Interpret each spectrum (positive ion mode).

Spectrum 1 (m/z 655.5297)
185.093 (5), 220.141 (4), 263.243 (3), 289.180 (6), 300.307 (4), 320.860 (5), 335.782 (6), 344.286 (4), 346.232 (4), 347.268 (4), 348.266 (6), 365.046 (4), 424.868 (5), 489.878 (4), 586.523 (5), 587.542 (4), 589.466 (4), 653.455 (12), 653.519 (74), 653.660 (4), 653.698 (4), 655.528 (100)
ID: Tentative composition C40H72NaO5+. A better scan would help confirm this. Observed at 14.1 min.

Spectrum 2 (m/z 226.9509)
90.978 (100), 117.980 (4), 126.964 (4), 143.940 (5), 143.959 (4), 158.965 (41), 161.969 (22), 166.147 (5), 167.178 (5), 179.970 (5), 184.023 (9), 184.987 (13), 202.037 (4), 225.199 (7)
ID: Likely inorganic or metal-containing ion. Observed at 14.1 min.

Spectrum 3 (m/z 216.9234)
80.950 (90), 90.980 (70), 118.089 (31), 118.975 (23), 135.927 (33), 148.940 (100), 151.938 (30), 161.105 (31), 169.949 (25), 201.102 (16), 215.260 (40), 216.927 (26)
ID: Likely salt cluster ion: C2H2O4ClNa4+. A better scan would help confirm this. Observed at 14.1 min.

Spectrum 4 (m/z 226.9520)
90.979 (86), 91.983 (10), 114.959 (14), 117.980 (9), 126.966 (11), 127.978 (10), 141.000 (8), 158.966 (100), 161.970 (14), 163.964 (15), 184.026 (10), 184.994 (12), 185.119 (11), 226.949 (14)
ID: Likely inorganic or metal-containing ion. Observed at 14.2 min.

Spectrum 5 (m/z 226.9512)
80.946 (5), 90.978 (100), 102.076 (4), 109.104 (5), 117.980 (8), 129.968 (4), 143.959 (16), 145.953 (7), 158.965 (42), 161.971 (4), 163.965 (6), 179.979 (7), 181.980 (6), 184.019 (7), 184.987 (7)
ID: Likely inorganic or metal-containing ion. Observed at 14.2 min.

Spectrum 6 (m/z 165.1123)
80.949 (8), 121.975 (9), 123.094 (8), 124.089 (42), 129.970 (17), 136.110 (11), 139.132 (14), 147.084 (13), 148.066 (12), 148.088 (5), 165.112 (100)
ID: Tentative composition C8H13N4+. A better scan would help confirm this. Observed at 14.3 min.

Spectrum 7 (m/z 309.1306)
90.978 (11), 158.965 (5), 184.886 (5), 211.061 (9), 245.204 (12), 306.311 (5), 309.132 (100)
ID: Tentative composition C14H22NaO6+. Observed at 14.3 min.

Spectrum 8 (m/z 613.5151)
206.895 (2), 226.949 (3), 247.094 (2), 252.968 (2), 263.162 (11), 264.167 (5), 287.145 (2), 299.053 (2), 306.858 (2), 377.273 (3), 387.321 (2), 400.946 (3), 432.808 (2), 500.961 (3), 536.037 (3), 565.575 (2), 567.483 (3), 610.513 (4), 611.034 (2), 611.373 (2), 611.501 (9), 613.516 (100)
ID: Tentative composition C40H69O4+. A better scan would help confirm this. Observed at 14.4 min.

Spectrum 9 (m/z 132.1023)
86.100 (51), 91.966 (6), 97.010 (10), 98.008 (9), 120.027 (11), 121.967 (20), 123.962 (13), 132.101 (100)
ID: Tentative composition C6H14NO2+. Observed at 14.4 min.

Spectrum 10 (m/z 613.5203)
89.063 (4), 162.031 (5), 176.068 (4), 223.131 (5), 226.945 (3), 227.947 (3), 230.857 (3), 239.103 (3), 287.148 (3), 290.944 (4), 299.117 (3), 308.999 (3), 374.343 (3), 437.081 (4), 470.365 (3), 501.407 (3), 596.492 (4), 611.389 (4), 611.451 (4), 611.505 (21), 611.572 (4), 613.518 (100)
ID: Tentative composition C40H69O4+. A better scan would help confirm this. Observed at 14.4 min.

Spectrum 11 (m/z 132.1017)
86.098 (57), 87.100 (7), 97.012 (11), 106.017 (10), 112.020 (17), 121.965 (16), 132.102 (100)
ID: The ion is C6H14NO2+. A better scan would help confirm this. Observed at 14.4 min.

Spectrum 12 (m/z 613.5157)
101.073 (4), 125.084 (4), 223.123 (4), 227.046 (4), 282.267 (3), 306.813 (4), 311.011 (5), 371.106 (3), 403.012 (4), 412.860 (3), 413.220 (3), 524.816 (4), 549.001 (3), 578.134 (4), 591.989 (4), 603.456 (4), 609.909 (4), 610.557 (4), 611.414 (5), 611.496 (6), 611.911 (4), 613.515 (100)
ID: Tentative composition C40H69O4+. A better scan would help confirm this. Observed at 14.4 min.

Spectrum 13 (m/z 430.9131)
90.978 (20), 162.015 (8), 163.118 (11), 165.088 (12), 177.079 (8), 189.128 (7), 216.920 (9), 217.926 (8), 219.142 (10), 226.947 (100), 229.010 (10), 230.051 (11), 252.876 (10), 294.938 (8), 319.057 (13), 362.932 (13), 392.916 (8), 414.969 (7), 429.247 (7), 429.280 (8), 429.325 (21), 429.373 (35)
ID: Likely inorganic or metal-containing ion. A better scan would help confirm this. Observed at 14.4 min.

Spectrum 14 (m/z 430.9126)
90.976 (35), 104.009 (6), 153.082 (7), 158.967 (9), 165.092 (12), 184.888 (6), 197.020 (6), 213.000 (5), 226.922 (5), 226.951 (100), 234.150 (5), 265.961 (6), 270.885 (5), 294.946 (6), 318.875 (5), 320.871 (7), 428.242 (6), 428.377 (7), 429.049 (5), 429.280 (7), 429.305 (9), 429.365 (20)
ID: Likely inorganic or metal-containing ion. A better scan would help confirm this. Observed at 14.5 min.

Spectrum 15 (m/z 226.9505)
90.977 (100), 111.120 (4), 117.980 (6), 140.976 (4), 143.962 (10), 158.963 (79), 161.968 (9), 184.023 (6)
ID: Likely inorganic or metal-containing ion. Observed at 14.5 min.

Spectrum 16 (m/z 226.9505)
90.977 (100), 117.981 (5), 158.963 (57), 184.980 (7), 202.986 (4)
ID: Likely inorganic or metal-containing ion. Observed at 14.5 min.

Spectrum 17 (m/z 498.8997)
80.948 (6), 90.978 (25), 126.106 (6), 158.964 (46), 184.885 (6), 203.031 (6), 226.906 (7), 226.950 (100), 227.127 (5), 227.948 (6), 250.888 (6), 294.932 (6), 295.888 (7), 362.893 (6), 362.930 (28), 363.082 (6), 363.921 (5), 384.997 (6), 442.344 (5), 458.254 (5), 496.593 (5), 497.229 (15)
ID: Likely inorganic or metal-containing ion. Observed at 14.5 min.

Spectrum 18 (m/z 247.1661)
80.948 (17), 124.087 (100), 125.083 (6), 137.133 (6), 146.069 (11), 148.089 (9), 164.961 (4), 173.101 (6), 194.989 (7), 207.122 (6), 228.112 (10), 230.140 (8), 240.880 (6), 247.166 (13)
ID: Tentative composition C12H19N6+. A better scan would help confirm this. Observed at 14.5 min.
Assigned peaks: 124.087 C6H10N3+ loss of C6H9N3; 230.140 C12H16N5+ loss of NH3; 247.166 precursor

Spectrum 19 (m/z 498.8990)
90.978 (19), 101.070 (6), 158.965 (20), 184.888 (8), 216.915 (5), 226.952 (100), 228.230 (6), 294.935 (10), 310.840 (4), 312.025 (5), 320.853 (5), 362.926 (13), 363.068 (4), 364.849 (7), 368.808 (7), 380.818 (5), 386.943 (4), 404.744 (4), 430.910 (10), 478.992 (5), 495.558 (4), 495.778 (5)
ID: Likely inorganic or metal-containing ion. Observed at 14.5 min.

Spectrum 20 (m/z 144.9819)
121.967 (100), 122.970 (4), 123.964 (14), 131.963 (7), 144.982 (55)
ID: Likely inorganic or metal-containing ion. Observed at 14.5 min.

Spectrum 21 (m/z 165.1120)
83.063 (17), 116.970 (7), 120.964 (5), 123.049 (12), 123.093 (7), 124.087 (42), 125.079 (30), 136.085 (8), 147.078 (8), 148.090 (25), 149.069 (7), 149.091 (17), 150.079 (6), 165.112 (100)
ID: Tentative composition C8H13N4+. A better scan would help confirm this. Observed at 14.6 min.

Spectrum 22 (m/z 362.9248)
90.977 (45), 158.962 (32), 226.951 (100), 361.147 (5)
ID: Likely inorganic or metal-containing ion. Observed at 14.6 min.

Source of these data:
Species: Mus musculus
Instrument: maXis
Preparation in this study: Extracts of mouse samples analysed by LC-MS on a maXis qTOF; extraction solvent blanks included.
Genotype: Iga knockout
Model: STAM
Project: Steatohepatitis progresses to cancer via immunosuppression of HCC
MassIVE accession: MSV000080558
